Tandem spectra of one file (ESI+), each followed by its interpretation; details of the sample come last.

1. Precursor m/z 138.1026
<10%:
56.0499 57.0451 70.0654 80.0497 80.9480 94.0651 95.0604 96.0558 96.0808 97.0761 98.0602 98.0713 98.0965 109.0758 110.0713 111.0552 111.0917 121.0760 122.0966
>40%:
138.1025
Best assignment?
Ion formula probably C7H12N3+. Confidence 0.80. Observed at 8.1 min.
Peaks: 56.0499 = C3H6N+ (C4H6N2 lost); 57.0451 = C2H5N2+ (C5H7N lost); 70.0654 = C4H8N+ (C3H4N2 lost); 80.0497 = C5H6N+ (C2H6N2 lost); 94.0651 = C6H8N+ (CH4N2 lost); 95.0604 = C5H7N2+ (C2H5N lost); 96.0558 = C4H6N3+ (C3H6 lost); 96.0808 = C6H10N+ (CH2N2 lost); 97.0761 = C5H9N2+ (C2H3N lost); 98.0713 = C4H8N3+ (C3H4 lost); 98.0965 = C6H12N+ (CN2 lost); 109.0758 = C6H9N2+ (CH3N lost); 110.0713 = C5H8N3+ (C2H4 lost); 111.0917 = C6H11N2+ (HCN lost); 121.0760 = C7H9N2+ (NH3 lost); 138.1025 = C7H12N3+ (precursor)

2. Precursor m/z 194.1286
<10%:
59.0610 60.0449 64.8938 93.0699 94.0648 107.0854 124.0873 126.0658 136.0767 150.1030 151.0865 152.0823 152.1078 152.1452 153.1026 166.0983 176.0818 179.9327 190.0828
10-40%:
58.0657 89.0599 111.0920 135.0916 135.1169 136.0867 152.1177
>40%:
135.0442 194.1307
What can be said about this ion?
Ion C10H16N3O+, likely [M+H]+ of C10H15N3O; structure open. A better scan would help confirm this. Confidence 0.79. Observed at 8.1 min.
Peaks: 58.0657 = C3H8N+ (C7H8N2O lost); 59.0610 = C2H7N2+ (C8H9NO lost); 60.0449 = C2H6NO+ (C8H10N2 lost); 93.0699 = C7H9+ (C3H7N3O lost); 94.0648 = C6H8N+ (C4H8N2O lost); 107.0854 = C8H11+ (C2H5N3O lost); 111.0920 = C6H11N2+ (C4H5NO lost); 124.0873 = C6H10N3+ (C4H6O lost); 126.0658 = C5H8N3O+ (C5H8 lost); 135.0916 = C8H11N2+ (C2H5NO lost); 136.0767 = C8H10NO+ (C2H6N2 lost); 136.0867 = C7H10N3+ (C3H6O lost); 150.1030 = C8H12N3+ (C2H4O lost); 151.0865 = C8H11N2O+ (C2H5N lost); 152.0823 = C7H10N3O+ (C3H6 lost); 152.1078 = C9H14NO+ (CH2N2 lost); 152.1177 = C8H14N3+ (C2H2O lost); 153.1026 = C8H13N2O+ (C2H3N lost); 166.0983 = C8H12N3O+ (C2H4 lost); 194.1307 = C10H16N3O+ (precursor)

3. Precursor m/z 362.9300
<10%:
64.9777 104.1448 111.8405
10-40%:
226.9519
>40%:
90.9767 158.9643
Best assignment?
Reads as salt cluster ion (C2H9O10SNa6+). Confidence 0.97. Observed at 8.1 min.

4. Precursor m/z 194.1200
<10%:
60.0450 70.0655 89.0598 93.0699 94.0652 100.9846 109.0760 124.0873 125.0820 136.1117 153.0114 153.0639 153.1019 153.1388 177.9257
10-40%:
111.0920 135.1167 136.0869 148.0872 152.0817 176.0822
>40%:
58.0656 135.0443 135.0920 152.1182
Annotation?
Low-mass fragments fit 89.0598 C4H9O2+, 60.0450 C2H6NO+, 58.0656 C3H8N+. Observed at 8.1 min.

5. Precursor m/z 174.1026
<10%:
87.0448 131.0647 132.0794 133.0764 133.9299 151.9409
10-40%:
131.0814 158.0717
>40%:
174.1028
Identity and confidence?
Ion formula probably C10H12N3+. Observed at 8.1 min.

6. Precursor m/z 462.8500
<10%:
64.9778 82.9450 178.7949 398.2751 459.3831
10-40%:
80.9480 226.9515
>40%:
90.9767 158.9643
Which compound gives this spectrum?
Reads as salt cluster ion (C4H8O10Cl2Na6K+). Confidence 0.87. Observed at 8.1 min.

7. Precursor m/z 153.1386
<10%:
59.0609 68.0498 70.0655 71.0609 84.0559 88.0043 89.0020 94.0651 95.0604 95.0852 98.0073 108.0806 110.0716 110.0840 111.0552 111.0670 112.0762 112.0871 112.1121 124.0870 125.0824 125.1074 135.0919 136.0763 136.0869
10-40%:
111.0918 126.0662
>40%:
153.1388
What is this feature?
Ion formula probably C9H17N2+. Observed at 8.1 min.

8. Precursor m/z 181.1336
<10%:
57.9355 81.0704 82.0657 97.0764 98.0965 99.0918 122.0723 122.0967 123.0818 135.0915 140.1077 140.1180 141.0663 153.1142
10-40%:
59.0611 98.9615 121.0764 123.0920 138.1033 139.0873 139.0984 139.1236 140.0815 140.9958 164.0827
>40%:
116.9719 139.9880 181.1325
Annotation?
Ion formula probably C10H17N2O+. This spectrum alone may not be enough to confirm it. Observed at 8.1 min.

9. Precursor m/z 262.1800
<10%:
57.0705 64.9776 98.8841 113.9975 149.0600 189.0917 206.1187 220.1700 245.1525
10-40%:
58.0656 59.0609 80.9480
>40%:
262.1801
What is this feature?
Ion formula probably C16H24NO2+. A better scan would help confirm this. Observed at 8.1 min.

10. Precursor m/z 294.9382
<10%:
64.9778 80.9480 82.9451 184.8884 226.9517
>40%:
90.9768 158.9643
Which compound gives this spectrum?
Likely inorganic or metal-containing ion. Confidence 0.80. Observed at 8.1 min.

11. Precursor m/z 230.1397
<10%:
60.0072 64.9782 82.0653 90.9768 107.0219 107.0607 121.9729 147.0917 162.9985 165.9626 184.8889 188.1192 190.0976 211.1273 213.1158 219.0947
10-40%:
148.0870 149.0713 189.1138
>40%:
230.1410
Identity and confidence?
Ion formula probably C12H16N5+. Class: Diazines. Confidence 0.81. Observed at 8.2 min.
Peaks: 107.0607 = C6H7N2+ (C6H9N3 lost); 148.0870 = C8H10N3+ (C4H6N2 lost); 189.1138 = C10H13N4+ (C2H3N lost); 230.1410 = C12H16N5+ (precursor)

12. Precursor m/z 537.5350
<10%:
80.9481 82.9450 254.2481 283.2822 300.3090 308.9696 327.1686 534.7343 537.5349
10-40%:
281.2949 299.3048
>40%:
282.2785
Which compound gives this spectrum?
Tentatively N-[2-(hexadecanoylamino)ethyl]hexadecanamide, CCCCCCCCCCCCCCCC(=O)NCCNC(=O)CCCCCCCCCCCCCCC or a related isomer (C34H68N2O2, [M+H]+). Class: Fatty Acyls. Confidence 0.68. Observed at 8.2 min.
Chance of each structure for C34H68N2O2 [M+H]+: N-[2-(hexadecanoylamino)ethyl]hexadecanamide, CCCCCCCCCCCCCCCC(=O)NCCNC(=O)CCCCCCCCCCCCCCC 68%; none of these 32%
Peaks: 281.2949 = C18H37N2+; 282.2785 = C18H36NO+; 299.3048 = C18H39N2O+; 537.5349 = C34H69N2O2+ (precursor)

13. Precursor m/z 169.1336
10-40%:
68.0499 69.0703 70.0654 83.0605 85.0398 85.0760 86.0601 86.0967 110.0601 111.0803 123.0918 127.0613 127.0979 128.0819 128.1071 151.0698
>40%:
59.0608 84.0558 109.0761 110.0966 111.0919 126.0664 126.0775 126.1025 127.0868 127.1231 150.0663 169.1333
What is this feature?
Ion C9H17N2O+, likely [M+H]+ of C9H16N2O; structure open. Confidence 0.81. Observed at 8.2 min.
Peaks: 59.0608 = C2H7N2+ (C7H10O lost); 68.0499 = C4H6N+ (C5H11NO lost); 69.0703 = C5H9+ (C4H8N2O lost); 70.0654 = C4H8N+ (C5H9NO lost); 83.0605 = C4H7N2+ (C5H10O lost); 85.0398 = C3H5N2O+ (C6H12 lost); 85.0760 = C4H9N2+ (C5H8O lost); 86.0601 = C4H8NO+ (C5H9N lost); 86.0967 = C5H12N+ (C4H5NO lost); 109.0761 = C6H9N2+ (C3H8O lost); 110.0601 = C6H8NO+ (C3H9N lost); 110.0966 = C7H12N+ (C2H5NO lost); 111.0803 = C7H11O+ (C2H6N2 lost); 111.0919 = C6H11N2+ (C3H6O lost); 123.0918 = C7H11N2+ (C2H6O lost); 127.0868 = C6H11N2O+ (C3H6 lost); 127.1231 = C7H15N2+ (C2H2O lost); 128.1071 = C7H14NO+ (C2H3N lost); 169.1333 = C9H17N2O+ (precursor)

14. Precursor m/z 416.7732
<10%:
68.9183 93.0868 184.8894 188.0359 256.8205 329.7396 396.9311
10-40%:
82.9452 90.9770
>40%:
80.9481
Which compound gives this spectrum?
Likely inorganic or metal-containing ion. Confidence 0.80. Observed at 8.2 min.

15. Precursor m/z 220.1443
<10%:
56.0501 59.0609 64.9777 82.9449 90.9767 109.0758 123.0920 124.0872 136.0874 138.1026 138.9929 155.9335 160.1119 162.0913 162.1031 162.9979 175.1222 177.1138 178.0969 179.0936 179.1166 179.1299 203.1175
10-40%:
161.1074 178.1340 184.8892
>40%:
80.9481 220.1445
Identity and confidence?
Ion formula probably C12H18N3O+. Another ion of the same compound would help confirm this. Much of the strong signal is not assigned to this ion. Observed at 8.2 min.

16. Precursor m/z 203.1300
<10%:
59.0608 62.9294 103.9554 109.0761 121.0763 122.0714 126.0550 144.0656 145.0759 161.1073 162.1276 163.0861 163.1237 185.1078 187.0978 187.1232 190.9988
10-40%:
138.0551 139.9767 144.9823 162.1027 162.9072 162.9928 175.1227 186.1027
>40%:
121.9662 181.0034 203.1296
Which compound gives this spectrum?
Ion formula probably C11H15N4+. This spectrum alone may not be enough to confirm it. Much of the strong signal is not assigned to this ion. Observed at 8.2 min.

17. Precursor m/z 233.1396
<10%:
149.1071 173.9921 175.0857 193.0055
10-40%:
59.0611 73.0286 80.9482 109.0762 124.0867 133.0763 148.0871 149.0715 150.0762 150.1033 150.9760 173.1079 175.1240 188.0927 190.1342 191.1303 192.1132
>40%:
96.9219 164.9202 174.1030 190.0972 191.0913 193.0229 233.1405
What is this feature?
Ion formula probably C12H17N4O+. A better scan would help confirm this. Observed at 8.2 min.

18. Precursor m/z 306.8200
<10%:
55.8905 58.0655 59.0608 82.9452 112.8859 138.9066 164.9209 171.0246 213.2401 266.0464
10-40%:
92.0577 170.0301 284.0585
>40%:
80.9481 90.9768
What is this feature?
Likely inorganic or metal-containing ion. Confidence 0.80. Observed at 8.2 min.

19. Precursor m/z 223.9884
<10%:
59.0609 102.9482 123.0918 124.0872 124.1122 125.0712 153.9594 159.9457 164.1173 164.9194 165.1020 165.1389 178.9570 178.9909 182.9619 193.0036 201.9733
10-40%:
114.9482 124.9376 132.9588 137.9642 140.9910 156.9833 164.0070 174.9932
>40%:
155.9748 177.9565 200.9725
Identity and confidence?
Likely inorganic or metal-containing ion. Confidence 0.80. Observed at 8.2 min.

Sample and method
Source given for the study: environmental samples
Acquired on: Q Exactive
Preparation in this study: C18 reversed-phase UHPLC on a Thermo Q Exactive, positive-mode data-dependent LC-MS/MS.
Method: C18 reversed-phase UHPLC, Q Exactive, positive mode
Dataset: EMP 500 Metabolomics
